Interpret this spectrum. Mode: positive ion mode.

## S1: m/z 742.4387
742.4371 <46>
625.3627 <36>
441.3003 <99>
399.1958 <39>
324.2242 <38>
284.1345 <26>
231.1656 <37>
211.1408 <100> [C6H19N4O4+]
183.1463 <81>
155.0792 <51>
Assignment: Ion formula probably C38H60N7O8+. This scan alone may not settle the call. Estimated probability 0.67. Retention 4.3 min.
Ranked candidates for C38H59N7O8 [M+H]+: CCC(C)C(NC(=O)C(NC(=O)C1CCCN1C(=O)C(Cc1ccccc1)NC(=O)C1CCCN1C(=O)CN)C(C)CC)C(=O)NC(C(=O)O)C(C)C (0.26); CCC(C)C(NC(=O)C1CCCN1C(=O)C(Cc1ccccc1)NC(=O)C1CCCN1C(=O)CN)C(=O)NC(CC(C)C)C(=O)NC(C(=O)O)C(C)C (0.08); something else (0.66)

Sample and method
Organism or sample type: Mus musculus
Mass spectrometer: impact
Sample: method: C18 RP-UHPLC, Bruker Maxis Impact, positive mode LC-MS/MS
